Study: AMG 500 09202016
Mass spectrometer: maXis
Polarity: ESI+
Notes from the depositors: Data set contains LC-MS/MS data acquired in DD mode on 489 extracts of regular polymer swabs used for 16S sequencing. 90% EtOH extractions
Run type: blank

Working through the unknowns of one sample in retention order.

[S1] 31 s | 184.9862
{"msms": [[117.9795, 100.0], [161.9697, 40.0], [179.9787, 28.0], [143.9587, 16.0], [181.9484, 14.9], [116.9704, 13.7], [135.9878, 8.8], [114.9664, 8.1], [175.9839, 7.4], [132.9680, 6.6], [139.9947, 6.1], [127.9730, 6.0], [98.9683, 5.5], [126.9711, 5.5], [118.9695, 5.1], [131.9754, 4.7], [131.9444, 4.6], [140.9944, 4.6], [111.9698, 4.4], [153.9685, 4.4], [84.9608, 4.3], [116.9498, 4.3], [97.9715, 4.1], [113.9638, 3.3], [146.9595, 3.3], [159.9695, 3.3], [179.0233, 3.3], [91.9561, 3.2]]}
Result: Reads as inorganic or metal-containing ion. Confidence 0.80.

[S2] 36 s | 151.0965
{"msms": [[89.0598, 100.0, "C4H9O2+ loss of C2H6O2"], [151.0945, 15.4, "precursor"], [107.0676, 10.2], [140.0166, 6.7], [91.0246, 5.8], [116.0567, 5.8], [133.0854, 5.5, "C6H13O3+ loss of H2O"], [146.0397, 5.5], [82.0148, 5.2], [87.0454, 4.7], [79.0541, 4.5, "C6H7+ loss of H8O4"], [95.0844, 4.4], [109.0620, 4.0], [123.0585, 3.8], [122.0185, 3.2], [111.0519, 2.9], [89.1068, 2.2]]}
Result: Ion C6H15O4+, likely [M+H]+ of C6H14O4; structure open. This scan alone may not settle the call. Confidence 0.89.
Ranked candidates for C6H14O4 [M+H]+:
Triethylene glycol, OCCOCCOCCO 0.44
none of these 0.56

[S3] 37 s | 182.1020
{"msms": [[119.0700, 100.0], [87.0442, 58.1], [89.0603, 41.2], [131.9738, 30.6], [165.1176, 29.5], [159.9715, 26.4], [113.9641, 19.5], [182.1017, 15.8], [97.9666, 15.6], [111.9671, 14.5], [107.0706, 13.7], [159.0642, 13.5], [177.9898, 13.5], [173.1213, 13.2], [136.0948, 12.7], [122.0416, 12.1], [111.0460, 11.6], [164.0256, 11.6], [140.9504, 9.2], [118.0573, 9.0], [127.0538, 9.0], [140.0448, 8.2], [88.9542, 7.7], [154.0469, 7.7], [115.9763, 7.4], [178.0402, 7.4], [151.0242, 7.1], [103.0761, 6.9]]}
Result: Best ion formula, uncertain: C6H16NO5+.

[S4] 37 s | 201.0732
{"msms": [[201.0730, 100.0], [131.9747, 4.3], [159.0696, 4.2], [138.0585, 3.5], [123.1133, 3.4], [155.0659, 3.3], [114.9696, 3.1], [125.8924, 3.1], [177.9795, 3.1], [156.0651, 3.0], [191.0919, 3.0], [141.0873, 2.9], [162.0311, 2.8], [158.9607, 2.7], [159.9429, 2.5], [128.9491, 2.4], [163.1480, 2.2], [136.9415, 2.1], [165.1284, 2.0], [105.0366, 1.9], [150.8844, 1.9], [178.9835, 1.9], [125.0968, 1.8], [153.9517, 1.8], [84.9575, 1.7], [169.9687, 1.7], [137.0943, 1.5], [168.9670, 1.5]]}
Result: Reads as inorganic or metal-containing ion. This scan alone may not settle the call. Confidence 0.78.

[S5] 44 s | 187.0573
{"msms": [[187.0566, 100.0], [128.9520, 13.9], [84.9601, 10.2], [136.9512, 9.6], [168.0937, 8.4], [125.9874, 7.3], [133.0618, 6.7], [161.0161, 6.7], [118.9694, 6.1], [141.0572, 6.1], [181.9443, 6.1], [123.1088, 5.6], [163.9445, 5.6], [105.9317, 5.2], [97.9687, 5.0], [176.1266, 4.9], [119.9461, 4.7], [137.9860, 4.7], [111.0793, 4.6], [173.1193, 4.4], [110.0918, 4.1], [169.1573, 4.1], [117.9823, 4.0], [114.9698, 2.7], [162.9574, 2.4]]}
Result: Best ion formula, uncertain: C6H12NaO5+. This ion alone may not settle the call.

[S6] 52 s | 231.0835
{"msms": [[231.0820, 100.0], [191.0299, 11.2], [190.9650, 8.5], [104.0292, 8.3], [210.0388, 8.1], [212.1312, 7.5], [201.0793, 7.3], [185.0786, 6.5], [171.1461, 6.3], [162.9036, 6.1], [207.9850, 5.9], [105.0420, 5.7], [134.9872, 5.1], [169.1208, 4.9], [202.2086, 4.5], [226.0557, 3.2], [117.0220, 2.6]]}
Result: Best ion formula, uncertain: C8H16NaO6+. This ion alone may not settle the call.

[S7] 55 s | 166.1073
{"msms": [[87.0438, 100.0, "C4H7O2+ loss of C2H9NO2"], [131.0707, 68.7, "C6H11O3+ loss of H2O + NH3"], [149.0820, 54.8], [166.1070, 10.5, "precursor"], [89.0591, 9.4, "C4H9O2+ loss of C2H7NO2"], [151.0952, 8.8], [84.9580, 5.0], [88.0477, 4.3], [103.0746, 3.9], [107.0691, 3.3], [123.0439, 3.3], [133.0835, 3.0], [137.0108, 3.0], [130.9835, 2.9], [159.9786, 2.9], [163.0401, 2.8], [105.0268, 2.7], [151.0741, 2.7], [151.0380, 2.6], [109.1036, 2.3], [102.9468, 2.2], [148.0471, 2.2], [132.0728, 2.1]]}
Result: Best ion formula, uncertain: C6H16NO4+. This scan alone may not settle the call. Confidence 0.75.
Ranked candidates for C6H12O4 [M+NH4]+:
2-[2-(2-hydroxyethoxy)ethoxy]acetaldehyde, O=CCOCCOCCO 0.17
2-(2-hydroxyethoxy)ethyl acetate, CC(=O)OCCOCCO 0.05
none of these 0.78

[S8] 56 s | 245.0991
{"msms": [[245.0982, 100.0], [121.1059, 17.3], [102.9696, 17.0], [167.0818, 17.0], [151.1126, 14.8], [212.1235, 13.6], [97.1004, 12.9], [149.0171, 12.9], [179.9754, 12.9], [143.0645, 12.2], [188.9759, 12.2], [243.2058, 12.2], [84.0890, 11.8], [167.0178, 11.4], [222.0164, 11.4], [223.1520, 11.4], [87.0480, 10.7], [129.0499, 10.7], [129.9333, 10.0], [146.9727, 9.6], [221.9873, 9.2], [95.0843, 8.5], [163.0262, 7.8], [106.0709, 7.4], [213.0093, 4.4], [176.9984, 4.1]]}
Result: No annotation.
